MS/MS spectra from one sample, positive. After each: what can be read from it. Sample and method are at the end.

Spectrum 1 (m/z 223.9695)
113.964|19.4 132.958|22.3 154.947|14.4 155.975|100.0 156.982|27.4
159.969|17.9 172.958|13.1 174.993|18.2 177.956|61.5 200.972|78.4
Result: Reads as inorganic or metal-containing ion. (p = 0.80). It comes off at 391 s.

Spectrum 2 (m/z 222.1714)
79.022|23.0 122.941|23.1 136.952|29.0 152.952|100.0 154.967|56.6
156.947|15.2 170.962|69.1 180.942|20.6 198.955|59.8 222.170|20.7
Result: Likely formula C11H19N5 ([M+H]+, ion C11H20N5+). Much of the strong signal is not assigned to this ion. It comes off at 404 s.

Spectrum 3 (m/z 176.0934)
82.053|59.8 93.045|19.7(C5H5N2+) 94.053|29.4 95.061|22.6(C5H7N2+) 134.071|68.6(C7H8N3+)
135.067|53.4(C6H7N4+) 135.079|100.0 136.074|61.4 149.082|24.6(C7H9N4+) 176.093|80.4(C8H10N5+ (precursor))
Result: Composition C8H10N5+; not identified further. A better scan would help confirm this. (p = 0.97). It comes off at 404 s.

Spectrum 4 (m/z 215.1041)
132.056|18.2(C7H6N3+) 136.075|13.7 147.066|29.8(C7H7N4+) 149.082|15.3(C7H9N4+) 173.082|60.4(C9H9N4+)
174.076|46.7(C8H8N5+) 174.090|22.8 175.085|15.9 188.093|33.3(C9H10N5+) 215.104|100.0(C10H11N6+ (precursor))
Result: Composition C10H11N6+; not identified further. A better scan would help confirm this. (p = 0.97). It comes off at 470 s.

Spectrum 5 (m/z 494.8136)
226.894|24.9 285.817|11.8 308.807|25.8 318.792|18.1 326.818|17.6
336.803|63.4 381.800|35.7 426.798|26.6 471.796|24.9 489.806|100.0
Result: Reads as inorganic or metal-containing ion. (p = 0.80). It comes off at 460 s.

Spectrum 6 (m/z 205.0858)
57.071|16.4(C4H9+) 62.019|9.6 84.960|37.3 85.963|12.6 87.044|8.9(C4H7O2+)
113.964|10.9 131.974|14.3 149.023|100.0(C8H5O3+) 180.984|9.3 181.986|20.3
Result: Ion formula probably C12H13O3+. (p = 0.71). It comes off at 291 s.

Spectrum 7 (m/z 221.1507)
59.061|25.2(C2H7N2+) 85.076|31.6(C4H9N2+) 110.071|30.7(C5H8N3+) 111.092|31.7(C6H11N2+) 112.087|100.0(C5H10N3+)
136.087|23.2(C7H10N3+) 137.082|28.1(C6H9N4+) 138.102|50.3(C7H12N3+) 163.097|21.6(C8H11N4+) 221.151|83.5(C10H17N6+ (precursor))
Result: Likely formula C10H16N6 ([M+H]+, ion C10H17N6+). (p = 0.81). It comes off at 441 s.

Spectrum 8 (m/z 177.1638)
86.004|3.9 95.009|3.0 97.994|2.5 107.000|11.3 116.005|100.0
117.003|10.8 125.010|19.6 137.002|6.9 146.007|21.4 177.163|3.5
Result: Ion formula probably C13H21+. This spectrum alone may not be enough to confirm it. Much of the strong signal is not assigned to this ion. It comes off at 283 s.

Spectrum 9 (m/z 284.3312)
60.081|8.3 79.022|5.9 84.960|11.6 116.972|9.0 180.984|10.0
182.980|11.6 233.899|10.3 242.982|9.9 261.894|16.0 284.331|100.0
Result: Ion formula probably C19H42N+. It comes off at 287 s.

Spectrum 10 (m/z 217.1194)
110.071|12.4(C5H8N3+) 134.071|38.0(C7H8N3+) 135.067|29.5(C6H7N4+) 149.082|25.9(C7H9N4+) 158.071|18.8(C9H8N3+)
175.098|54.7(C9H11N4+) 176.092|47.7(C8H10N5+) 177.101|23.8 200.093|14.7(C10H10N5+) 217.121|100.0(C10H13N6+ (precursor))
Result: Ion formula probably C10H13N6+. (p = 0.74). It comes off at 442 s.

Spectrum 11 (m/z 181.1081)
70.066|32.6(C4H8N+) 97.076|56.3(C5H9N2+) 99.055|100.0(C4H7N2O+) 112.087|38.0(C5H10N3+) 123.091|54.6(C7H11N2+)
138.102|63.5(C7H12N3+) 139.061|32.6(C5H7N4O+) 139.097|33.3(C6H11N4+) 164.118|80.7 181.108|59.0(C8H13N4O+ (precursor))
Result: Likely formula C8H12N4O ([M+H]+, ion C8H13N4O+). (p = 0.83). It comes off at 452 s.

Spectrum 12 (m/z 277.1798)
57.070|14.9(C4H9+) 65.885|3.4 83.096|4.4 94.964|4.8 153.866|4.2
179.106|12.3(C11H15O2+) 235.169|80.2(C15H23O2+) 277.179|100.0(C17H25O3+ (precursor))
Result: Tentatively (2,6-ditert-butyl-4-formylphenyl) acetate, CC(=O)Oc1c(C(C)(C)C)cc(C=O)cc1C(C)(C)C or a related isomer (C17H24O3, [M+H]+). (p = 0.50). It comes off at 281 s.
Structure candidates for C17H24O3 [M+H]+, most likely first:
(2,6-ditert-butyl-4-formylphenyl) acetate, CC(=O)Oc1c(C(C)(C)C)cc(C=O)cc1C(C)(C)C: 38%
(2,4-ditert-butyl-6-formylphenyl) acetate, CC(=O)Oc1c(C=O)cc(C(C)(C)C)cc1C(C)(C)C: 5%
(3,6-ditert-butyl-2-formylphenyl) acetate, CC(=O)Oc1c(C(C)(C)C)ccc(C(C)(C)C)c1C=O: 3%
CC(=O)OC=C1C=C(C(C)(C)C)C(=O)C(C(C)(C)C)=C1: 3%
other: 51%

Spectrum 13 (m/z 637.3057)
57.071|29.4(C4H9+) 83.049|30.2(C5H7O+) 147.116|22.2(C11H15+) 239.047|8.0 337.023|48.2
393.085|26.2(C15H23O8P2+) 469.116|11.1(C21H27O8P2+) 525.180|45.2(C25H35O8P2+) 581.242|79.0(C29H43O8P2+) 637.305|100.0(C33H51O8P2+ (precursor))
Result: Ion formula probably C33H51O8P2+. (p = 0.66). It comes off at 359 s.

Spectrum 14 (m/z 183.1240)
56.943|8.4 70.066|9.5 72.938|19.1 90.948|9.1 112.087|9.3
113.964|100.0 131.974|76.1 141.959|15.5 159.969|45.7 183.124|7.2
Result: Likely formula C8H14N4O ([M+H]+, ion C8H15N4O+). Much of the strong signal is not assigned to this ion. It comes off at 416 s.

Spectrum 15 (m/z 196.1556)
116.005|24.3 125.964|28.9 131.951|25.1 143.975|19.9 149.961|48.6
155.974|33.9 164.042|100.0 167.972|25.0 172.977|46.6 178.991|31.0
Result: Ion formula probably C9H18N5+. Much of the strong signal is not assigned to this ion. It comes off at 346 s.

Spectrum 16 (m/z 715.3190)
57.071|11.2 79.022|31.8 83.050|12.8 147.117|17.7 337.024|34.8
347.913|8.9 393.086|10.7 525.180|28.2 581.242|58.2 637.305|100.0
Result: Low-mass fragments fit 147.117 C11H15+, 57.071 C4H9+. No formula scored well. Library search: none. It comes off at 359 s.

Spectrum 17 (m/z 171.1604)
59.061|16.2(C2H7N2+) 72.045|37.1 72.081|15.3(C4H10N+) 78.014|36.8 83.086|16.2(C6H11+)
89.071|45.8 111.091|21.6(C6H11N2+) 113.107|100.0(C6H13N2+) 118.006|18.1 154.134|61.7(C8H16N3+)
Result: Likely formula C8H18N4 ([M+H]+, ion C8H19N4+). (p = 0.90). It comes off at 370 s.

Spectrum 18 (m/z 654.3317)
57.071|23.4(C4H9+) 83.049|14.8(C5H7O+) 147.117|19.1(C11H15+) 239.046|5.4 337.023|42.5
393.086|14.4(C15H23O8P2+) 469.115|6.8(C21H27O8P2+) 525.179|30.2(C25H35O8P2+) 581.241|62.0(C29H43O8P2+) 637.304|100.0(C33H51O8P2+)
Result: Tentatively CC(C)(C)c1ccc(OP2(=O)OCC3(CO2)COP(=O)(Oc2ccc(C(C)(C)C)cc2C(C)(C)C)OC3)c(C(C)(C)C)c1 (C33H50O8P2, [M+NH4]+). (p = 0.50). It comes off at 359 s.
Structure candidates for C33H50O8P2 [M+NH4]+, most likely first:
CC(C)(C)c1ccc(OP2(=O)OCC3(CO2)COP(=O)(Oc2ccc(C(C)(C)C)cc2C(C)(C)C)OC3)c(C(C)(C)C)c1: 50%
other: 50%

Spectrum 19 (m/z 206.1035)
97.076|53.8(C5H9N2+) 112.087|61.9(C5H10N3+) 122.071|71.3(C6H8N3+) 124.087|100.0(C6H10N3+) 148.086|48.3(C8H10N3+)
163.097|79.5(C8H11N4+) 164.093|72.5(C7H10N5+) 165.113|85.4 189.113|84.9 206.102|48.5(C9H12N5O+ (precursor))
Result: Ion formula probably C9H12N5O+. This ion alone may not settle the call. (p = 0.90). It comes off at 432 s.

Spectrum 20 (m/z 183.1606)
70.066|36.2(C4H8N+) 97.076|26.8(C5H9N2+) 112.050|45.3 112.087|30.5(C5H10N3+) 113.964|100.0
125.107|29.7(C7H13N2+) 131.974|72.9 140.119|25.9(C7H14N3+) 159.969|41.5 183.161|33.4(C9H19N4+ (precursor))
Result: Likely formula C9H18N4 ([M+H]+, ion C9H19N4+). (p = 0.82). It comes off at 434 s.

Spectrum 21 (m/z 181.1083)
70.066|41.6(C4H8N+) 97.076|50.2(C5H9N2+) 99.055|57.0(C4H7N2O+) 111.968|78.0 116.972|100.0
123.091|48.0(C7H11N2+) 129.979|60.6 138.102|86.7(C7H12N3+) 164.118|49.8 181.109|57.6(C8H13N4O+ (precursor))
Result: Likely formula C8H12N4O ([M+H]+, ion C8H13N4O+). A better scan would help confirm this. (p = 0.77). It comes off at 403 s.

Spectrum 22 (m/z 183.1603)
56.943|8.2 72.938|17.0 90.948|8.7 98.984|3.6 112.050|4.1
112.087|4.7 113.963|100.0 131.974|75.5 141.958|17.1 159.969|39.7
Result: Likely formula C9H18N4 ([M+H]+, ion C9H19N4+). Much of the strong signal is not assigned to this ion. It comes off at 402 s.

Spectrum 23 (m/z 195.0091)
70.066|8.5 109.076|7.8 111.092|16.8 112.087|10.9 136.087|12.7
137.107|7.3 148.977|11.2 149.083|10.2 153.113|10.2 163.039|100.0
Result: No formula scored well. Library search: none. It comes off at 404 s.

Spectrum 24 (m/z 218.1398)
81.045|15.9(C4H5N2+) 109.076|20.8(C6H9N2+) 122.071|15.3(C6H8N3+) 136.087|25.6(C7H10N3+) 150.102|14.5(C8H12N3+)
160.087|18.0(C9H10N3+) 175.097|27.2(C9H11N4+) 177.113|32.3 201.113|25.3(C11H13N4+) 218.140|100.0(C11H16N5+ (precursor))
Result: Ion formula probably C11H16N5+. A better scan would help confirm this. (p = 0.86). It comes off at 458 s.

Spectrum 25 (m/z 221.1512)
59.061|22.7(C2H7N2+) 85.076|27.5(C4H9N2+) 97.076|23.7(C5H9N2+) 110.071|30.6(C5H8N3+) 111.092|21.4(C6H11N2+)
112.087|100.0(C5H10N3+) 138.103|47.8(C7H12N3+) 179.129|23.1(C9H15N4+) 204.125|31.6(C10H14N5+) 221.152|62.0(C10H17N6+ (precursor))
Result: Ion formula probably C10H17N6+. (p = 0.69). It comes off at 464 s.

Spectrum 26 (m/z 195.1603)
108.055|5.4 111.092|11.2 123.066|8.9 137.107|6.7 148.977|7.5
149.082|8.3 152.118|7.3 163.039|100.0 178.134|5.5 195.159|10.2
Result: Ion formula probably C10H19N4+. Much of the strong signal is not assigned to this ion. It comes off at 413 s.

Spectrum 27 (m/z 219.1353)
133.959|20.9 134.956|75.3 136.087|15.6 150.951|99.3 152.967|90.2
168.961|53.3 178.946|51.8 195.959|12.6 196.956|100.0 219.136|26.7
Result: Ion formula probably C10H15N6+. This spectrum alone may not be enough to confirm it. Much of the strong signal is not assigned to this ion. It comes off at 414 s.

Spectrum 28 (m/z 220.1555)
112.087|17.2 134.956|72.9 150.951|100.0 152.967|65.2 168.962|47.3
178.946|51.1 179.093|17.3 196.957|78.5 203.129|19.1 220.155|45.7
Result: Mass differences fit NH3 to 203.129. No formula scored well. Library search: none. It comes off at 459 s.

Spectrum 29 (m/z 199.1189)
59.061|11.3(C2H7N2+) 70.066|23.7(C4H8N+) 74.097|13.0(C4H12N+) 85.076|91.1(C4H9N2+) 87.056|11.7(C3H7N2O+)
110.071|51.9(C5H8N3+) 111.091|11.0(C6H11N2+) 112.087|18.8(C5H10N3+) 153.113|100.0(C7H13N4+) 199.118|9.7(C8H15N4O2+ (precursor))
Result: Likely formula C8H14N4O2 ([M+H]+, ion C8H15N4O2+). (p = 0.76). It comes off at 431 s.

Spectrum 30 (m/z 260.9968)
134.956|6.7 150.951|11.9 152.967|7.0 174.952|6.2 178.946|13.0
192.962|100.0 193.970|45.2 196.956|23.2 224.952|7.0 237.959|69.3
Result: Reads as inorganic or metal-containing ion. (p = 0.80). It comes off at 376 s.

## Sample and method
MS platform: LTQ Orbitrap
Preparation in this study: Purified compounds analysed on an LTQ Orbitrap in positive mode.
Run type: standard
Material: purified plant natural compounds
Method: LTQ Orbitrap, positive mode
Study: MSMS-Chooser-[PF077-STDS-01]
Keywords: Natural Products, Plant isolated compounds
Accession: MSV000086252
